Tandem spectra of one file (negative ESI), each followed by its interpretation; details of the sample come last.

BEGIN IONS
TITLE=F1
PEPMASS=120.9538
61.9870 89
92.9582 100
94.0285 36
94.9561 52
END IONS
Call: Reads as inorganic or metal-containing ion. Retention time: 3.6 min. Energy setting: 40.

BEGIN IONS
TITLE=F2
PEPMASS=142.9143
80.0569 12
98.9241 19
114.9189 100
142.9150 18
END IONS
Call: Reads as inorganic or metal-containing ion. This scan alone may not settle the call. Retention time: 3.6 min. Energy setting: 40.

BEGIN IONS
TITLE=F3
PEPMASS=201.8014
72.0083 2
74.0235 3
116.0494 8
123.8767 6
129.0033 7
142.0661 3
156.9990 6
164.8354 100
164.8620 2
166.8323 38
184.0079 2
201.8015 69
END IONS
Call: Reads as inorganic or metal-containing ion. This scan alone may not settle the call. Retention time: 3.6 min. Energy setting: 40.

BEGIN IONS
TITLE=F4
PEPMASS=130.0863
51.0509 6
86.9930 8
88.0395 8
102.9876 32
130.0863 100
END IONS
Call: Ion formula probably C6H12NO2-. Retention time: 3.6 min. Energy setting: 40.

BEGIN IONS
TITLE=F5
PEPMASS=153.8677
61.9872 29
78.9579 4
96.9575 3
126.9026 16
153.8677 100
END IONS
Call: Reads as inorganic or metal-containing ion. Retention time: 3.6 min. Energy setting: 40.

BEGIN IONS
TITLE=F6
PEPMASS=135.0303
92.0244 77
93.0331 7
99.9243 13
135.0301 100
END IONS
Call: Ion formula probably C5H3N4O-. The spectrum may be mixed. Retention time: 3.6 min. Energy setting: 40.
Peak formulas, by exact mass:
- 92.0244 = C4H2N3- (HNCO lost)
- 135.0301 = C5H3N4O- (precursor)

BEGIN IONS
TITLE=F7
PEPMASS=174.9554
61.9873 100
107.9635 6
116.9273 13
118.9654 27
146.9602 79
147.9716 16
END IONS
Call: Reads as inorganic or metal-containing ion. Retention time: 3.6 min. Energy setting: 40.

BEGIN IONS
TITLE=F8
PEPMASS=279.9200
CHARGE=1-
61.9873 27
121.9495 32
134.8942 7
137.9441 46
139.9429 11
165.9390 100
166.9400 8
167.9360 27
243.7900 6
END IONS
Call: Reads as inorganic or metal-containing ion. Retention time: 3.6 min. Energy setting: 40.

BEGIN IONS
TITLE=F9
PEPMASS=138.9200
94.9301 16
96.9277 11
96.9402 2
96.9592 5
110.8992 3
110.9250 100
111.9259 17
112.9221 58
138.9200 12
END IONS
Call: Reads as inorganic or metal-containing ion. Retention time: 3.6 min. Energy setting: 40.

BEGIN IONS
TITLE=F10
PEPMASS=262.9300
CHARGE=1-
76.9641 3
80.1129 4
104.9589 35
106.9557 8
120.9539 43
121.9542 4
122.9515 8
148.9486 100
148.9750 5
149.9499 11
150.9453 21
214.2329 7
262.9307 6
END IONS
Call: Reads as inorganic or metal-containing ion. Retention time: 3.6 min. Energy setting: 40.

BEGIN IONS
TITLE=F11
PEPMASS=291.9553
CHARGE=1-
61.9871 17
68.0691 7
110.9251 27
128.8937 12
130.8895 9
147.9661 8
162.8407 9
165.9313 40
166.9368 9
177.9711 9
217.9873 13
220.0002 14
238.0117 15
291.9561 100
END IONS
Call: Reads as inorganic or metal-containing ion. Retention time: 3.6 min. Energy setting: 40.

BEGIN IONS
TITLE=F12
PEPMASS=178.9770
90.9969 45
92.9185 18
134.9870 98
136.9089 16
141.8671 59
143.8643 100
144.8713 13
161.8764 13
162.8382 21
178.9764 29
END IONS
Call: Reads as inorganic or metal-containing ion. Retention time: 3.6 min. Energy setting: 40.

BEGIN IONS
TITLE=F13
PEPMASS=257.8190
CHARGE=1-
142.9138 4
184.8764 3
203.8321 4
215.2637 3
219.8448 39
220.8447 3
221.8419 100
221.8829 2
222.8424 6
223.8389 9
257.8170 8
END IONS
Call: Reads as inorganic or metal-containing ion. Retention time: 3.6 min. Energy setting: 40.

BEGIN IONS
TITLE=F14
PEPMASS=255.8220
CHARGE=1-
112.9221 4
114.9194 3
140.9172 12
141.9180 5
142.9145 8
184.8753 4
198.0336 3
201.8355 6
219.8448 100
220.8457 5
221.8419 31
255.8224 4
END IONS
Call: Reads as inorganic or metal-containing ion. Retention time: 3.6 min. Energy setting: 40.

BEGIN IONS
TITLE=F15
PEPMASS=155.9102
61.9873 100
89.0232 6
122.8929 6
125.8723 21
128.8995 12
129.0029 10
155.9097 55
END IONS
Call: Reads as inorganic or metal-containing ion. Retention time: 3.6 min. Energy setting: 40.

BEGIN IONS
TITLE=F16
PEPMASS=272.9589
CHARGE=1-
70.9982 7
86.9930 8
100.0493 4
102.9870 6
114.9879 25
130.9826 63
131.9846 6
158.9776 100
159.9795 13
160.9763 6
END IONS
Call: Reads as inorganic or metal-containing ion. Retention time: 3.6 min. Energy setting: 40.

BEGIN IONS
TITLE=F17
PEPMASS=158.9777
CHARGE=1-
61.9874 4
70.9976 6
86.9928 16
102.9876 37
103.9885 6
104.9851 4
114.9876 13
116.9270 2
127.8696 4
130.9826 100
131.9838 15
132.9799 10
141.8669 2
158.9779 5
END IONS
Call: Precursor loses CO to 130.9826, CO2 to 114.9876. Retention time: 3.6 min. Energy setting: 40.

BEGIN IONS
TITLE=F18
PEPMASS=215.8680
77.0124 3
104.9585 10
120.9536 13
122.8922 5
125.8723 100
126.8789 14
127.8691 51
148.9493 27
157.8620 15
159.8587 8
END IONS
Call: Reads as inorganic or metal-containing ion. Retention time: 3.6 min. Energy setting: 40.

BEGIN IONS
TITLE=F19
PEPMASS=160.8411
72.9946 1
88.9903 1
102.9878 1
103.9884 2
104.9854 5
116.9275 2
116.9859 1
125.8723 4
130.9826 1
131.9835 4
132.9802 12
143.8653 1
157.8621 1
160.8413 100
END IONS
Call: Reads as inorganic or metal-containing ion. Retention time: 3.6 min. Energy setting: 40.

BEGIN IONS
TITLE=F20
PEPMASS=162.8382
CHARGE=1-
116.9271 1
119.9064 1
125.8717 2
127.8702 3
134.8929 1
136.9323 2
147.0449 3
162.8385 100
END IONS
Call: Reads as inorganic or metal-containing ion. Retention time: 3.6 min. Energy setting: 40.

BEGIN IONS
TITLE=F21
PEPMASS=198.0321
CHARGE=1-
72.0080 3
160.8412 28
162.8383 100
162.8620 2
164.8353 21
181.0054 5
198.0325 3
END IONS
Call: Reads as inorganic or metal-containing ion. The spectrum may be mixed. Retention time: 3.6 min. Energy setting: 40.

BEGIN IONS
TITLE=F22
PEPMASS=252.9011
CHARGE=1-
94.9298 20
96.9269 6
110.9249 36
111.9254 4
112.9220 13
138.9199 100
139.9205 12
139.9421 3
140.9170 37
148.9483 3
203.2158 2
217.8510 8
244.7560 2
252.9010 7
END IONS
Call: Reads as inorganic or metal-containing ion. Retention time: 3.6 min. Energy setting: 40.

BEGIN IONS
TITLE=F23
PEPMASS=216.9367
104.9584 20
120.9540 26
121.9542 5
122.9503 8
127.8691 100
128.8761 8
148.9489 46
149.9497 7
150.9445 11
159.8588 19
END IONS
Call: Reads as inorganic or metal-containing ion. Retention time: 3.6 min. Energy setting: 40.

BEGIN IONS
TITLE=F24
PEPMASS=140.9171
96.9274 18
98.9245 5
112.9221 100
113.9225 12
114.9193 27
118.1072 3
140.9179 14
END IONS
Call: Reads as inorganic or metal-containing ion. Retention time: 3.6 min. Energy setting: 40.

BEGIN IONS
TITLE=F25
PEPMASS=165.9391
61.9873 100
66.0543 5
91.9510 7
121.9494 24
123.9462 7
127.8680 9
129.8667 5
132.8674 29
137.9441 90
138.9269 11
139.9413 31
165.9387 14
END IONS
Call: Reads as inorganic or metal-containing ion. The spectrum may be mixed. Retention time: 3.6 min. Energy setting: 40.

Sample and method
Organism or sample type: Homo sapiens
MS platform: Thermo Q Exactive HF-X Orbitrap
Strain: SNU-668 Erastin-resistant
Material: gastric cancer cells
Genotype: ESRP1 knockdown (shRNA)
Method: negative ion mode
Sample metadata: treatment: Knockout; sample source: siESRP1_5
Dataset: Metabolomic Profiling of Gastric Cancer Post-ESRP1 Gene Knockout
